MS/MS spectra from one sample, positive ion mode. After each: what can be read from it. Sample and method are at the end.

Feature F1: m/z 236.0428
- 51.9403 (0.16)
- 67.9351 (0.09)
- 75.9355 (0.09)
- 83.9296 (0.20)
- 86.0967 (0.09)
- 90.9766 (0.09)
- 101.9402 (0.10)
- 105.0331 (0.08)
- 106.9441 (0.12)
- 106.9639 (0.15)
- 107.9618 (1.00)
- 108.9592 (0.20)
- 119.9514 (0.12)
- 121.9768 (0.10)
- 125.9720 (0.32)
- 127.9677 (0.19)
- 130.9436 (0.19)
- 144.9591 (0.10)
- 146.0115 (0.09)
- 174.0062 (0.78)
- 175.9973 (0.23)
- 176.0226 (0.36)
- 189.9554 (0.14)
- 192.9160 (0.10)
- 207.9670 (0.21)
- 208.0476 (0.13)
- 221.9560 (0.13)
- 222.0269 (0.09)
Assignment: Likely inorganic or metal-containing ion. Confidence 0.80. The spectrum may be mixed. It comes off at 18.3 min. Collision energy 32.

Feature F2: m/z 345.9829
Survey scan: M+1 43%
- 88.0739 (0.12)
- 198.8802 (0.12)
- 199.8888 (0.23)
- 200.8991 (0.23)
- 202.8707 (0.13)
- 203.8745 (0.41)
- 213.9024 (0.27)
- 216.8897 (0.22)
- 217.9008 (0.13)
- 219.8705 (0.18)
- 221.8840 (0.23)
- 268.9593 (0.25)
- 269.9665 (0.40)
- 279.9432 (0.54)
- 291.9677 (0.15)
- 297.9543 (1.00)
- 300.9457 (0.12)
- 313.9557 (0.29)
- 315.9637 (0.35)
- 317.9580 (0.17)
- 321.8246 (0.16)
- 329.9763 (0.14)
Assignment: Likely inorganic or metal-containing ion. Confidence 0.80. It comes off at 18.3 min. Collision energy 32.

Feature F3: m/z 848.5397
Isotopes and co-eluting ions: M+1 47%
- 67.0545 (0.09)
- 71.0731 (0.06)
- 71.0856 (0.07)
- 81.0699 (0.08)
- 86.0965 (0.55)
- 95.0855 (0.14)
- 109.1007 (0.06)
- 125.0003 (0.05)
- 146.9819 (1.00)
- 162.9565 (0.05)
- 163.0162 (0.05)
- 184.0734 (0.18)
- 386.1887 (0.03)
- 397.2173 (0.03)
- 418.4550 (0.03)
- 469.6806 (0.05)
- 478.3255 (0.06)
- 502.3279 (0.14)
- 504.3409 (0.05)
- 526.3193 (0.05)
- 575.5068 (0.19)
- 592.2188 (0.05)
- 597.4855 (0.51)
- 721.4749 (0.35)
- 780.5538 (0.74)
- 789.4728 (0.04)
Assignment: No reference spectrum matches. Formula: undetermined. Fragments with one fitting formula: 95.0855 C7H11+, 86.0965 C5H12N+, 81.0699 C6H9+, 71.0856 C5H11+, 67.0545 C5H7+. It comes off at 18.3 min. Collision energy 32.

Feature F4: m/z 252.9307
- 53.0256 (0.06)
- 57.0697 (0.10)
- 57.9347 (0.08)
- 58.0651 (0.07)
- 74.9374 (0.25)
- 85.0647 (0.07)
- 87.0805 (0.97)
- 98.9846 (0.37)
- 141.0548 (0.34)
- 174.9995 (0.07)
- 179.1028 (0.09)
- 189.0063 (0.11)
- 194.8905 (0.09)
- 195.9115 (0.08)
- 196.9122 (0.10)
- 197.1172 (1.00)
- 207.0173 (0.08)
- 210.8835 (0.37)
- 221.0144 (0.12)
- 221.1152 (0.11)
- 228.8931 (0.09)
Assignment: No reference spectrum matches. Formula: undetermined. Precursor loses C3H6 to 210.8835. The spectrum may be mixed. It comes off at 18.4 min. Collision energy 32.

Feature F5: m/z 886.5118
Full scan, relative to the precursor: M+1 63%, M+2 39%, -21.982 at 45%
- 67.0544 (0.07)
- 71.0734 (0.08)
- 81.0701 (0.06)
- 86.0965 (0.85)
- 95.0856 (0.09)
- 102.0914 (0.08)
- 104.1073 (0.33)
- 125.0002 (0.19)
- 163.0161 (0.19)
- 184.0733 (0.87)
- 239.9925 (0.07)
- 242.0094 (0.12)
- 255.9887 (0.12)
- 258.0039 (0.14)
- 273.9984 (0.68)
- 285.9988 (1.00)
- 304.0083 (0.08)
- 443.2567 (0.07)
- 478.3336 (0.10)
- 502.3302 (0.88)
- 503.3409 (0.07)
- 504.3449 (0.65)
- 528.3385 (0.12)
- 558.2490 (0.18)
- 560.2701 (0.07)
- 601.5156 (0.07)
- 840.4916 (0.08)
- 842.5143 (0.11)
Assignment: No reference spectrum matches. Formula: undetermined. Fragments with one fitting formula: 104.1073 C5H14NO+, 102.0914 C5H12NO+, 95.0856 C7H11+, 86.0965 C5H12N+, 81.0701 C6H9+, 67.0544 C5H7+. It comes off at 18.3 min. Collision energy 32.

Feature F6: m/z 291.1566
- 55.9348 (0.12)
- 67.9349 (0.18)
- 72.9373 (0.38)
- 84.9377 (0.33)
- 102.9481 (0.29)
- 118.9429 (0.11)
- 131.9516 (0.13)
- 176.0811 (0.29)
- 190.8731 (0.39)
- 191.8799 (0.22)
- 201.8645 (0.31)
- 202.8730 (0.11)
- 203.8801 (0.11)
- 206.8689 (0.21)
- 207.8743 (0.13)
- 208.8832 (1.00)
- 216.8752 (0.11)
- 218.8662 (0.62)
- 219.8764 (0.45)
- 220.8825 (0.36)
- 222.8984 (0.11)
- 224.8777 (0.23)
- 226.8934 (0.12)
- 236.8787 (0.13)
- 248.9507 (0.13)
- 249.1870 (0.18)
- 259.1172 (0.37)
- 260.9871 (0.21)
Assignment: Likely inorganic or metal-containing ion. Confidence 0.80. The spectrum may be mixed. It comes off at 18.3 min. Collision energy 32.

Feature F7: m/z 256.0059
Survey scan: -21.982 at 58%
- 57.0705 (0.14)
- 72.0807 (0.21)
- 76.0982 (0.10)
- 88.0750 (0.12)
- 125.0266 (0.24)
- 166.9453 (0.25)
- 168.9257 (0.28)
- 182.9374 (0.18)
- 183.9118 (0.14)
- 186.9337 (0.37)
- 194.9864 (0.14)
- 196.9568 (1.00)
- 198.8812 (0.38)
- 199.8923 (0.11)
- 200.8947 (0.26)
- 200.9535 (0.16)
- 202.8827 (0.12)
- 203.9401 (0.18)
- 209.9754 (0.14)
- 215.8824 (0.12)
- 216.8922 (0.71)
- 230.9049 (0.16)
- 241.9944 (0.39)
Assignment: Likely inorganic or metal-containing ion. Confidence 0.80. It comes off at 18.4 min. Collision energy 32.

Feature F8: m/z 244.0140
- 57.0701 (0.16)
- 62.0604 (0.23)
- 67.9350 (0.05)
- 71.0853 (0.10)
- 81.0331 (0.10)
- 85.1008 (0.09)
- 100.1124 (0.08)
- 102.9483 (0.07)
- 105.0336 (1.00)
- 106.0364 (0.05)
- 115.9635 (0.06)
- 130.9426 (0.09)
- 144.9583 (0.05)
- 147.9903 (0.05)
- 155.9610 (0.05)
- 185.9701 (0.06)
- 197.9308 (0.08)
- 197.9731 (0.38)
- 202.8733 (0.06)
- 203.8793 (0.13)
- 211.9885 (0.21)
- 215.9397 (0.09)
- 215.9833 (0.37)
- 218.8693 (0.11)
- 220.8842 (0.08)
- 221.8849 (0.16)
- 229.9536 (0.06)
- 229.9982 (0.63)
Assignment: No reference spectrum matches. Formula: undetermined. Precursor loses C2H4 to 215.9833, C2H6O to 197.9731. Fragments with one fitting formula: 62.0604 C2H8NO+. The spectrum may be mixed. It comes off at 18.3 min. Collision energy 32.

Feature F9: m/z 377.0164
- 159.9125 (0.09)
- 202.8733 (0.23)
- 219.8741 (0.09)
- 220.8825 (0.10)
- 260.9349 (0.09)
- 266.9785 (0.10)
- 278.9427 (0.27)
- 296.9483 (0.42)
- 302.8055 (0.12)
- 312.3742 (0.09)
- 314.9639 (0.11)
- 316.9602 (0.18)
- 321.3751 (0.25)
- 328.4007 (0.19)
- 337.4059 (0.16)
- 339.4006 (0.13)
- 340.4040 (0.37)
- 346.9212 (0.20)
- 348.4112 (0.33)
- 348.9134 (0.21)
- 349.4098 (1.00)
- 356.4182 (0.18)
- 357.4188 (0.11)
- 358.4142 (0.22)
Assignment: Likely inorganic or metal-containing ion. This scan alone may not settle the call. Confidence 0.78. The spectrum may be mixed. It comes off at 18.3 min. Collision energy 32.

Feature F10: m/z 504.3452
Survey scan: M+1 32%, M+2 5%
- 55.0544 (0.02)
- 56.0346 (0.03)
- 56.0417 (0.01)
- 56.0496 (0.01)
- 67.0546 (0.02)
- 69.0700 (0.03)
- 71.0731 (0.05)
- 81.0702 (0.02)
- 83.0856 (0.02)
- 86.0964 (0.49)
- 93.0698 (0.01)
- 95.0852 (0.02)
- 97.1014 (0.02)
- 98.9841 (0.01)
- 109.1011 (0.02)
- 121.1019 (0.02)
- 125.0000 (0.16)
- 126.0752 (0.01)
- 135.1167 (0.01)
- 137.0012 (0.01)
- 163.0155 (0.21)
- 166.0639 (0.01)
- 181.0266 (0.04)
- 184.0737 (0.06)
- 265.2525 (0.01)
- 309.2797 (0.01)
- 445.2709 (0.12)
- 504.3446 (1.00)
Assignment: Ion formula probably C26H51NO6P+. Class: Glycerophospholipids. Confidence 0.84. It comes off at 18.3 min. Collision energy 32.
Fragment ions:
- 69.0700 = C5H9+
- 81.0702 = C6H9+
- 83.0856 = C6H11+
- 86.0964 = C5H12N+
- 95.0852 = C7H11+
- 125.0000 = C2H6O4P+
- 163.0155 = C5H8O4P+
- 181.0266 = C5H10O5P+
- 184.0737 = C5H15NO4P+
- 445.2709 = C23H42O6P+ (loss of C3H9N)
- 504.3446 = C26H51NO6P+ precursor

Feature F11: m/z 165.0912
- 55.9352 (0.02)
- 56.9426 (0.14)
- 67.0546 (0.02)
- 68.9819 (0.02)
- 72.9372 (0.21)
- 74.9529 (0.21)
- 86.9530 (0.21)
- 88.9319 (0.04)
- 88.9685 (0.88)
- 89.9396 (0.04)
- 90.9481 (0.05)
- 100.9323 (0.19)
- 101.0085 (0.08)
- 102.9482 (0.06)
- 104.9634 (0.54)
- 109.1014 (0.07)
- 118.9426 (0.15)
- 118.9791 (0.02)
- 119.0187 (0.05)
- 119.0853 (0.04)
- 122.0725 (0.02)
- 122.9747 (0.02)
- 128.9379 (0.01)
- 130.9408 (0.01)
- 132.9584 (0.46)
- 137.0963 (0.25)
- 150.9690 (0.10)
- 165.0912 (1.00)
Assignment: The ion is C10H13O2+. May be an in-source fragment. Some main peaks are unassigned, so the spectrum may be mixed. The spectrum may be mixed. It comes off at 18.3 min. Collision energy 32.

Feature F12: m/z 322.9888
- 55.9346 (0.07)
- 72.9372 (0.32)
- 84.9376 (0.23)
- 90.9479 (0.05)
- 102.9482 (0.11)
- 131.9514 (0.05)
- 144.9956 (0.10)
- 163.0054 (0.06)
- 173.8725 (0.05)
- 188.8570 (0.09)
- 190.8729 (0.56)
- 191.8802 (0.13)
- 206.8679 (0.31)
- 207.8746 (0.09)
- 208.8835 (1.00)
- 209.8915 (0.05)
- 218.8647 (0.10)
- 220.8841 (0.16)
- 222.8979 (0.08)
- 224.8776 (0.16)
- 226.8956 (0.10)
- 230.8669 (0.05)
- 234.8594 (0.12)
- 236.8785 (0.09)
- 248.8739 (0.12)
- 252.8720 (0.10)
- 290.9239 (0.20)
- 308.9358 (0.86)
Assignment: Likely inorganic or metal-containing ion. Confidence 0.80. The spectrum may be mixed. It comes off at 18.3 min. Collision energy 32.

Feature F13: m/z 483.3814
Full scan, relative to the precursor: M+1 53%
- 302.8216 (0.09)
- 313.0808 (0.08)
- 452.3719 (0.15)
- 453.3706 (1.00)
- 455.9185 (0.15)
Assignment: Ion formula probably C30H52NaO3+. Confidence 0.52. It comes off at 18.4 min. Collision energy 32.
Fragment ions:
- 453.3706 = C29H50NaO2+ (loss of CH2O)
Chance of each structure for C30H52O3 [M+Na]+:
- 0.34 Protopanaxadiol, CC(C)=CCCC(C)(O)C1CCC2(C)C1C(O)CC1C3(C)CCC(O)C(C)(C)C3CCC12C
- 0.66 other

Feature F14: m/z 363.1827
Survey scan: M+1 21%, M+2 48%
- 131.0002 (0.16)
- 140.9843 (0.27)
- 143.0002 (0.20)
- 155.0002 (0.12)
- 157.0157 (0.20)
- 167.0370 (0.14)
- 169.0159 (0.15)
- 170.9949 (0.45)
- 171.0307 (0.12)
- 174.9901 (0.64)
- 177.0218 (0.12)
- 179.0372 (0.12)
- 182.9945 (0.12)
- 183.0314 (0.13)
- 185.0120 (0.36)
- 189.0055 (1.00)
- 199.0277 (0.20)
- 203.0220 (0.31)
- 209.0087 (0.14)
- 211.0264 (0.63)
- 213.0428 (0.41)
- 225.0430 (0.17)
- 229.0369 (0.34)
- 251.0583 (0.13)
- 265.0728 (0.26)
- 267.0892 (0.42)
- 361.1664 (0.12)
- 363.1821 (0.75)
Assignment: Likely metal adduct ion. Confidence 0.92. It comes off at 18.4 min. Collision energy 32.

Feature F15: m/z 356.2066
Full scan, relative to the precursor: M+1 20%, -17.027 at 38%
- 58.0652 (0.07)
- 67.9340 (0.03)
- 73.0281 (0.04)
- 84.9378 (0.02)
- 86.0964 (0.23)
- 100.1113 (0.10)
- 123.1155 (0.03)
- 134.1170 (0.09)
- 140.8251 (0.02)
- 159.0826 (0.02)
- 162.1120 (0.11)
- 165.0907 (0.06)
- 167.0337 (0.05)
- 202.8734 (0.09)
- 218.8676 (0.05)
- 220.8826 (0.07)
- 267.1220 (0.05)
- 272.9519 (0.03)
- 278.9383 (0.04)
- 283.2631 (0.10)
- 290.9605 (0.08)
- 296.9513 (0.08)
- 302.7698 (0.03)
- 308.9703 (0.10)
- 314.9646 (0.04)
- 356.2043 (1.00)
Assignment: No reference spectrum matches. Formula: undetermined. Fragments with one fitting formula: 86.0964 C5H12N+, 73.0281 C3H5O2+, 58.0652 C3H8N+. It comes off at 18.3 min. Collision energy 32.

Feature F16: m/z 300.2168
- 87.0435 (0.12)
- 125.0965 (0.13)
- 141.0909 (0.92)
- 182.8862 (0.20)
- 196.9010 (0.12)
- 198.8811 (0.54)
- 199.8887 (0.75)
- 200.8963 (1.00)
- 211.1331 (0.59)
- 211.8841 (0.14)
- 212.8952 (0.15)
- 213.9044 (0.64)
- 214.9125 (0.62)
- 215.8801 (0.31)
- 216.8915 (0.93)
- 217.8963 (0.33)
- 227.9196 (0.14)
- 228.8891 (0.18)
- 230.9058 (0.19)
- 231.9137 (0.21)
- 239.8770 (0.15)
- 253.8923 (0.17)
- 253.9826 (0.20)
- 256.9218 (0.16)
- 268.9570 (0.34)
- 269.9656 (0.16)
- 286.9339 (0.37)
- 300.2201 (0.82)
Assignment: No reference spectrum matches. Formula: undetermined. Fragments with one fitting formula: 141.0909 C8H13O2+, 125.0965 C8H13O+. The spectrum may be mixed. It comes off at 18.3 min. Collision energy 32.

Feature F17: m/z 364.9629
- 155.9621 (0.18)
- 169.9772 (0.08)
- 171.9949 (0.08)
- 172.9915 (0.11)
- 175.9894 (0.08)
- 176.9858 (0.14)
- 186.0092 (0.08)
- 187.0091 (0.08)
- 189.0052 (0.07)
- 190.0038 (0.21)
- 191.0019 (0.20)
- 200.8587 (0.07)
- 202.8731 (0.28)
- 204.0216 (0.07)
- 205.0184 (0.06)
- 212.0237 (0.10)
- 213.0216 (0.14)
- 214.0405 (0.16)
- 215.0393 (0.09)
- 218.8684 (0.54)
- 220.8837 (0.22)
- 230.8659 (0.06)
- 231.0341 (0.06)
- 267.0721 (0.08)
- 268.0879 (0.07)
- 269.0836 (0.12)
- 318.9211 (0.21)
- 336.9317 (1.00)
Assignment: Likely inorganic or metal-containing ion. This scan alone may not settle the call. Confidence 0.78. The spectrum may be mixed. It comes off at 18.4 min. Collision energy 32.

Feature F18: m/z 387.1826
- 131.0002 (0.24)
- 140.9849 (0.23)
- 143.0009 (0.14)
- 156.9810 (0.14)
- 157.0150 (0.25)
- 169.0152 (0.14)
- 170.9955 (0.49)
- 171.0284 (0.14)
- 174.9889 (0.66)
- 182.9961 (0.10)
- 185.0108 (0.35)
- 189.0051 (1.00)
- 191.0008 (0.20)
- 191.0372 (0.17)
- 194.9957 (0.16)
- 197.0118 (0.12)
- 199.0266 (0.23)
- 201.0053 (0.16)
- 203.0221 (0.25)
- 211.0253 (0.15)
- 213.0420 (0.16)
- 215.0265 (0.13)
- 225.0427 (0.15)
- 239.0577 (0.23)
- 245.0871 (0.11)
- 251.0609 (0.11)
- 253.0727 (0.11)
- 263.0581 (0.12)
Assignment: Likely metal adduct ion. Confidence 0.83. It comes off at 18.2 min. Collision energy 32.

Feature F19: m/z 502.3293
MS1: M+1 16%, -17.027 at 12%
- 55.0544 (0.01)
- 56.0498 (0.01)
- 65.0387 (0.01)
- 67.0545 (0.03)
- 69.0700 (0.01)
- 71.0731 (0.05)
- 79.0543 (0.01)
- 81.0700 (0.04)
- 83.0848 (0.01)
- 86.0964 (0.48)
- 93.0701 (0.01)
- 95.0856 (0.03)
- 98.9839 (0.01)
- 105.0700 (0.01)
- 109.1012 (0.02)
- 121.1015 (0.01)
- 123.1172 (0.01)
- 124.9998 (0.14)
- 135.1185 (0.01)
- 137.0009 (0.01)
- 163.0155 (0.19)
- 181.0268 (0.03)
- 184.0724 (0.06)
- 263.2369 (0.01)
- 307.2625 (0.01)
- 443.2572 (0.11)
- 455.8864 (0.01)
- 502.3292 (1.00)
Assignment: Likely formula C26H48NO6P ([M+H]+, ion C26H49NO6P+). Class: Glycerophospholipids. Confidence 0.73. It comes off at 18.3 min. Collision energy 32.
Fragment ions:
- 67.0545 = C5H7+
- 81.0700 = C6H9+
- 86.0964 = C5H12N+
- 95.0856 = C7H11+
- 109.1012 = C8H13+
- 124.9998 = C2H6O4P+
- 163.0155 = C5H8O4P+
- 181.0268 = C5H10O5P+
- 443.2572 = C23H40O6P+ (loss of C3H9N)
- 502.3292 = C26H49NO6P+ precursor

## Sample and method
Species: Homo sapiens
Acquired on: Thermo Q Exactive HF-X Orbitrap
Study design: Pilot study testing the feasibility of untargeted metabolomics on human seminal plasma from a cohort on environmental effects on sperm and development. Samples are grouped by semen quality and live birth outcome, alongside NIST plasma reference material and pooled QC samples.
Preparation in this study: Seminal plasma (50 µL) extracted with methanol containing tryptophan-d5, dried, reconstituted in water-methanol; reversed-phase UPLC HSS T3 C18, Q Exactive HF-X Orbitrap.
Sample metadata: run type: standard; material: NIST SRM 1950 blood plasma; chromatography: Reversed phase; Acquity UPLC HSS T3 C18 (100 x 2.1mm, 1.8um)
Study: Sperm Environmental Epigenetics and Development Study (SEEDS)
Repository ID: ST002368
